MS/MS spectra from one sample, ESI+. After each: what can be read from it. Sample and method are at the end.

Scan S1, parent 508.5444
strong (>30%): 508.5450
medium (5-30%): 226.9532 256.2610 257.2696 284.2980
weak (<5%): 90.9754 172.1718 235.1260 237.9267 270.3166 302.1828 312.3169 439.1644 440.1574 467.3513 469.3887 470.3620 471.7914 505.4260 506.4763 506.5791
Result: [M+H]+ of C34H69NO; a weak lead is N-octadecylhexadecanamide, CCCCCCCCCCCCCCCCCCNC(=O)CCCCCCCCCCCCCCC or something close to it. Elutes at 688 s.

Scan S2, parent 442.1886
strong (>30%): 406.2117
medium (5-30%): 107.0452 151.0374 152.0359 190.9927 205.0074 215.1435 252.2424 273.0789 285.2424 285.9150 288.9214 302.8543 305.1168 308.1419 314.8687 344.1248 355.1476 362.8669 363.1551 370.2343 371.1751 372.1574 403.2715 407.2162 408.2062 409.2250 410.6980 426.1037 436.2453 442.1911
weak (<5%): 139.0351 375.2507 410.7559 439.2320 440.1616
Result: Ion formula probably C24H29ClN3O3+. Confidence 0.54. Elutes at 434 s.
Peaks: m/z 442.1911 precursor; m/z 406.2117 C24H28N3O3+ loss of HCl; m/z 371.1751 C23H28ClO2+ loss of CHN3O; m/z 355.1476 C22H24ClO2+ loss of C2H5N3O; m/z 305.1168 C20H17O3+ loss of C4H12ClN3; m/z 273.0789 C15H14ClN2O+ loss of C9H15NO2; m/z 215.1435 C15H19O+; m/z 205.0074 C11H6ClO2+; m/z 152.0359 C7H6NO3+; m/z 107.0452 C2H7N2O3+

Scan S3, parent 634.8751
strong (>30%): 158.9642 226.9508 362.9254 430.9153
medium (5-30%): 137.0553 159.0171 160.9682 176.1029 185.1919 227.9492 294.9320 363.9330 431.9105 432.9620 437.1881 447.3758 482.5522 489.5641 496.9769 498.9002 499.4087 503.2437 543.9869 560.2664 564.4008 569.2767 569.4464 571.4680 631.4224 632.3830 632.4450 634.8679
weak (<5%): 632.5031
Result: Reads as inorganic or metal-containing ion. Confidence 0.80. Elutes at 674 s.

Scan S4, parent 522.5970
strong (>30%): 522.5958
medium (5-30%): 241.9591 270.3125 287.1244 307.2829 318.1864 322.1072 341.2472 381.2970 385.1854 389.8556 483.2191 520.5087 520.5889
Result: Ion formula probably C36H76N+. A better scan would help confirm this. Elutes at 582 s.

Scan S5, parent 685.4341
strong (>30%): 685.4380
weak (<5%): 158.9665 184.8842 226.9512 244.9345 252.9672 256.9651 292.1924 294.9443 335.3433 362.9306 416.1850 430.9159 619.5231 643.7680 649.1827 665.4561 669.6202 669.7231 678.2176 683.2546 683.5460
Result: Ion formula C42H63NaO4P+; adduct and structure open. Another ion of the same compound would help confirm this. Elutes at 724 s.

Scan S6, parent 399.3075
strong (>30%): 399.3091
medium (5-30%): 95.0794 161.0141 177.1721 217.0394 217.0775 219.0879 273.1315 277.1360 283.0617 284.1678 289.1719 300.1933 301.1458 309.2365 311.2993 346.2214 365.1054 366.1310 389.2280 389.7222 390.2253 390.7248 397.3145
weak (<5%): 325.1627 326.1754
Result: Ion formula probably C21H44NaO5+. Another ion of the same compound would help confirm this. Elutes at 452 s.

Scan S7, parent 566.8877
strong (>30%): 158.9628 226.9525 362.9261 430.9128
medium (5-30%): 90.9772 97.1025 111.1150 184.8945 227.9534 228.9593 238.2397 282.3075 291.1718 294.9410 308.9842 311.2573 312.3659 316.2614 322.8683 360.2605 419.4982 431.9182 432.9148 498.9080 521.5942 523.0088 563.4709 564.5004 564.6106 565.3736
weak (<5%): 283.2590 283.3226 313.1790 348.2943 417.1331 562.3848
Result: Reads as inorganic or metal-containing ion. Confidence 0.80. Elutes at 706 s.

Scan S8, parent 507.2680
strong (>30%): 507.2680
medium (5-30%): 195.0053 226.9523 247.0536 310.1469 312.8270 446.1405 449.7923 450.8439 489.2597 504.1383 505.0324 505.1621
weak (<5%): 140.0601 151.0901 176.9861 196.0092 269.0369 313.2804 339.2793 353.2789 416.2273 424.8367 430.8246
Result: Ion formula C22H45NaO9P+; adduct and structure open. Another ion of the same compound would help confirm this. Elutes at 359 s.

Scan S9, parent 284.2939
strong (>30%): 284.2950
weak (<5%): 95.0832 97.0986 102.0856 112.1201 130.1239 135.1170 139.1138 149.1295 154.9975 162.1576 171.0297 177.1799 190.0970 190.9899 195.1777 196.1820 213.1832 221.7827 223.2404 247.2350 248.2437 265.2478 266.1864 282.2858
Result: Ion formula probably C18H38NO+. A better scan would help confirm this. Elutes at 548 s.

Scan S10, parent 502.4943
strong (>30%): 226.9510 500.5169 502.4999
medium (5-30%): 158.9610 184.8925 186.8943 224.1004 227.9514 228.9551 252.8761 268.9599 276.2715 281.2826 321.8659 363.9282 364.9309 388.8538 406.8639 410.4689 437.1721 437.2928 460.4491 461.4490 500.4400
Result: Ion formula probably C32H65NNaO+. Another ion of the same compound would help confirm this. Some main peaks are unassigned, so the spectrum may be mixed. Elutes at 711 s.

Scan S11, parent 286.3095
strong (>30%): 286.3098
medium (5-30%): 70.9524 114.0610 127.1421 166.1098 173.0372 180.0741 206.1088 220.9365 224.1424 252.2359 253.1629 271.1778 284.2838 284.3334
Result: Ion formula C18H40NO+; adduct and structure open. A better scan would help confirm this. Elutes at 431 s.

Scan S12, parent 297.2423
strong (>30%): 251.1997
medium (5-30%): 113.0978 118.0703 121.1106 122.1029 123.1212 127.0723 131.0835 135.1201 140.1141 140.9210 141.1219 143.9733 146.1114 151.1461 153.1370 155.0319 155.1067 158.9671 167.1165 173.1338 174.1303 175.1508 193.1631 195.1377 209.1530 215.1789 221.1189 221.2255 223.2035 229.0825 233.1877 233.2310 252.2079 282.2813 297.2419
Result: Ion formula probably C18H33O3+. Confidence 0.80. Elutes at 461 s.
Peaks: m/z 297.2419 precursor; m/z 251.1997 C16H27O2+ loss of C2H6O; m/z 233.1877 C16H25O+ loss of C2H8O2; m/z 223.2035 C15H27O+ loss of C3H6O2; m/z 221.2255 C16H29+ loss of C2H4O3; m/z 215.1789 C16H23+ loss of C2H10O3; m/z 209.1530 C13H21O2+ loss of C5H12O; m/z 195.1377 C12H19O2+ loss of C6H14O; m/z 155.1067 C9H15O2+ loss of C9H18O; m/z 131.0835 C10H11+ loss of C8H22O3; m/z 113.0978 C7H13O+ loss of C11H20O2

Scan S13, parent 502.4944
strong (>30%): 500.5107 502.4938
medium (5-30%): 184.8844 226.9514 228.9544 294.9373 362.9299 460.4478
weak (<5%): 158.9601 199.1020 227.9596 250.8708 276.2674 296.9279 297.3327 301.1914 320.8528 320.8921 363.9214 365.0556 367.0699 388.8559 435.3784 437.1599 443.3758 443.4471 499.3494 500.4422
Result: Ion formula probably C32H65NNaO+. Another ion of the same compound would help confirm this. Elutes at 718 s.

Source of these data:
Source: Cyanobacteria
Acquired on: maXis
Preparation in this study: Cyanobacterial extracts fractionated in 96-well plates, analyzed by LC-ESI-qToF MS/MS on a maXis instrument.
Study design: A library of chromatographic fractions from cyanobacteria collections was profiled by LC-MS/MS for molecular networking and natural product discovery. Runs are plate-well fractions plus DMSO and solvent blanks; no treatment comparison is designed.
Method: LC-ESI-qToF MS/MS, maXis
Data set: Cyanobacteria
